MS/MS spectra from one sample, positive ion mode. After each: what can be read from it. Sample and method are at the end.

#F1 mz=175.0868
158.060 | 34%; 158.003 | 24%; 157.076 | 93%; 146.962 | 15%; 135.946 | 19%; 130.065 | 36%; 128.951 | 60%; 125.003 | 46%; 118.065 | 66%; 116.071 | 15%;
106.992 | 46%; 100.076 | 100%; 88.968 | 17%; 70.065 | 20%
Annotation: C10H11N2O+; most likely C10H10N2O as [M+H]+. No structure assigned. Retention time: 59 s.

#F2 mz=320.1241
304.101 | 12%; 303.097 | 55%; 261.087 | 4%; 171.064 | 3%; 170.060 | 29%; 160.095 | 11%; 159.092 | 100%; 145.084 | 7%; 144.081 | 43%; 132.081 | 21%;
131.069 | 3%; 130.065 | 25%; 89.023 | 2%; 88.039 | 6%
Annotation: [M+H]+ of C15H17N3O5; probably Tryptophyl-Aspartate, NC(Cc1c[nH]c2ccccc12)C(=O)NC(CC(=O)O)C(=O)O or a near isomer. Likely class: Carboxylic acids and derivatives. (p = 0.71). Retention time: 52 s.
Peak assignments: 88.039: C3H6NO2+; 130.065: C9H8N+; 132.081: C9H10N+; 144.081: C10H10N+; 159.092: C10H11N2+; 170.060: C11H8NO+; 303.097: C15H15N2O5+
Ranked candidates for C15H17N3O5 [M+H]+: Tryptophyl-Aspartate, NC(Cc1c[nH]c2ccccc12)C(=O)NC(CC(=O)O)C(=O)O, p=0.71; not listed, p=0.29

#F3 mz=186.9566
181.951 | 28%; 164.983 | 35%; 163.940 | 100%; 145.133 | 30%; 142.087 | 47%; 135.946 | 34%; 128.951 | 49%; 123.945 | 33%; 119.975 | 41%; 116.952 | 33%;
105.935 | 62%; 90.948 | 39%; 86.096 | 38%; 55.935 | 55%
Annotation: Reads as inorganic or metal-containing ion. (p = 0.80). Retention time: 53 s.

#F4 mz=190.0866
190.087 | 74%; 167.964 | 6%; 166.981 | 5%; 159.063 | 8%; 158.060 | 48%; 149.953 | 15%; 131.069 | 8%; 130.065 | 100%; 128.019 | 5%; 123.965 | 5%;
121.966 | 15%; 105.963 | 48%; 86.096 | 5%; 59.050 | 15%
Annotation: C11H12NO2+; most likely C11H11NO2 as [M+H]+. No structure assigned. A better scan would help confirm this. (p = 0.80). Retention time: 52 s.
Peak assignments: 59.050: C3H7O+; 130.065: C9H8N+; 158.060: C10H8NO+; 190.087: C11H12NO2+ precursor

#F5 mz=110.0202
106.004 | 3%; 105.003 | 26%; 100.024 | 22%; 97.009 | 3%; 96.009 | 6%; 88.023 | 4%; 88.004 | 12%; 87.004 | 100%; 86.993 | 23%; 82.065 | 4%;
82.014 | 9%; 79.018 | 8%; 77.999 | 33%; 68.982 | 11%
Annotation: Probably not a sample metabolite as such: magnesium adduct ion, MgC2H4N3O+. (p = 0.65). Retention time: 54 s.

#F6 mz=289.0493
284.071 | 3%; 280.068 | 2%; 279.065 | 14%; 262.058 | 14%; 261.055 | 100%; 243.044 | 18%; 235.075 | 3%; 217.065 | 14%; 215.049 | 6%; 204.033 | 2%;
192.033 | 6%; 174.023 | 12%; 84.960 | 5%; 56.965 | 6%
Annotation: Losses from the precursor: CO to 261.055, CH2O2 to 243.044. Retention time: 64 s.

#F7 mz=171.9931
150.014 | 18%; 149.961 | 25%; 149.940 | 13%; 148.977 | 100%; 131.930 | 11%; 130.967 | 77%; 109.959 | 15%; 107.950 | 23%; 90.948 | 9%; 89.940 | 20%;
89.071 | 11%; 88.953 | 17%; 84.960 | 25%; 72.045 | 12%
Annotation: Reads as inorganic or metal-containing ion. (p = 0.80). Retention time: 53 s.

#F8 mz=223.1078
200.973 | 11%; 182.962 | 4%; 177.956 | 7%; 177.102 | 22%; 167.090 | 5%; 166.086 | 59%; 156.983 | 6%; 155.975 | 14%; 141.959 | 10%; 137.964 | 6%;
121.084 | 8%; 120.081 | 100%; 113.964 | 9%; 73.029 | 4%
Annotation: [M+H]+ of C11H14N2O3; probably Glycyl-phenylalanine, NCC(=O)NC(Cc1ccccc1)C(=O)O or a near isomer. Likely class: Carboxylic acids and derivatives. (p = 0.88). Retention time: 58 s.
Peak assignments: 73.029: C3H5O2+; 120.081: C8H10N+; 166.086: C9H12NO2+; 177.102: C10H13N2O+
Ranked candidates for C11H14N2O3 [M+H]+: Glycyl-phenylalanine, NCC(=O)NC(Cc1ccccc1)C(=O)O, p=0.88; not listed, p=0.12

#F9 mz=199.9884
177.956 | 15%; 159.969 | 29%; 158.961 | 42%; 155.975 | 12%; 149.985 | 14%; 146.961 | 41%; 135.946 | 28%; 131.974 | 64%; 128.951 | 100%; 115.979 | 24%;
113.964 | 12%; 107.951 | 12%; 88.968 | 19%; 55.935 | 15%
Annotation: Reads as inorganic or metal-containing ion. (p = 0.80). Retention time: 56 s.

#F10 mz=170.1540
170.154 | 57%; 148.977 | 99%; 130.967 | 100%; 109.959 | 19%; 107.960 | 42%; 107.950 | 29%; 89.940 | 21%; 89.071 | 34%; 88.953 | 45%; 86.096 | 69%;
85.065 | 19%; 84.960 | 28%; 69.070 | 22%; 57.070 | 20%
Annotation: C10H20NO+; most likely C10H19NO as [M+H]+. No structure assigned. Much of the strong signal is not assigned to this ion. Retention time: 62 s.

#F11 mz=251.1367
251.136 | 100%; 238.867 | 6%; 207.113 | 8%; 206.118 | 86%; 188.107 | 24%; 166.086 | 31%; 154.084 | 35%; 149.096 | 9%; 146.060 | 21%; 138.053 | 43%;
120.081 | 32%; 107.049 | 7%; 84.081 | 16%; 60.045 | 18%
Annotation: C11H20N2NaO3+; most likely C11H20N2O3 as [M+Na]+. No structure assigned. Likely class: Carboxylic acids and derivatives. A better scan would help confirm this. (p = 0.91). Retention time: 57 s.
Peak assignments: 60.045: C2H6NO+; 84.081: C5H10N+; 107.049: C7H7O+; 120.081: C8H10N+; 138.053: C5H9NNaO2+; 146.060: C9H8NO+; 149.096: C10H13O+; 154.084: C6H13NNaO2+; 166.086: C9H12NO2+; 251.136: C11H20N2NaO3+ precursor
Ranked candidates for C11H20N2O3 [M+Na]+: H-Ile-Pro-OH, CCC(C)C(N)C(=O)N1CCCC1C(=O)O, p=0.11; Leucylproline, CC(C)CC(N)C(=O)N1CCCC1C(=O)O, p=0.10; not listed, p=0.79

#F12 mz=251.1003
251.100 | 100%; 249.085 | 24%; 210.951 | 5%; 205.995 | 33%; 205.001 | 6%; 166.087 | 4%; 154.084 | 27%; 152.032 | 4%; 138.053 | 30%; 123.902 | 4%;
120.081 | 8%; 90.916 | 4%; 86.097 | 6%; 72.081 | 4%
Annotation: Ion formula probably C10H16N2NaO4+. Likely class: Carboxylic acids and derivatives. (p = 0.77). Retention time: 60 s.
Peak assignments: 72.081: C4H10N+; 86.097: C5H12N+; 120.081: C8H10N+; 138.053: C5H9NNaO2+; 152.032: C5H7NNaO3+; 154.084: C6H13NNaO2+; 166.087: C9H12NO2+; 251.100: C10H16N2NaO4+ precursor

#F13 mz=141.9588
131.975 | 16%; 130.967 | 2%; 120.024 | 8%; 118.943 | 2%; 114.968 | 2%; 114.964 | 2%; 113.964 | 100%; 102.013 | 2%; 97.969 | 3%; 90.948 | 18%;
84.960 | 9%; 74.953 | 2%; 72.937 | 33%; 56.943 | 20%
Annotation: Reads as inorganic or metal-containing ion. (p = 0.80). Retention time: 62 s.

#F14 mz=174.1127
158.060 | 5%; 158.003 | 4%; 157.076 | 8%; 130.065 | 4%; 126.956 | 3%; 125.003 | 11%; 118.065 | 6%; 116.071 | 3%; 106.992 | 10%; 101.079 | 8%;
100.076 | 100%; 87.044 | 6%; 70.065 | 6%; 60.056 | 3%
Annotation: C8H16NO3+; most likely C8H15NO3 as [M+H]+. No structure assigned. (p = 0.71). Retention time: 61 s.
Peak assignments: 70.065: C4H8N+; 87.044: C4H7O2+; 100.076: C5H10NO+

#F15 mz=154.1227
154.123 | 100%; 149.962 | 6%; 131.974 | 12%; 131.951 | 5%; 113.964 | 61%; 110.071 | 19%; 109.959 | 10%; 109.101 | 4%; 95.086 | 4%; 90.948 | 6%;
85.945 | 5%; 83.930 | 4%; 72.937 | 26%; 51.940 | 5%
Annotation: Reads as inorganic or metal-containing ion. (p = 0.80). Retention time: 55 s.

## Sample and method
Organism listed for the study: Homo sapiens
Acquired on: Q Exactive
Study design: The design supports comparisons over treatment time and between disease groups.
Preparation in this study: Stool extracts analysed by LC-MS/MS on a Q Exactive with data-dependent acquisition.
Clinical group: inflammatory bowel disease
Time: week 2
Study: Untargeted Metabolomics Samples UCSD
Keywords: untargeted metabolomics, LCMS
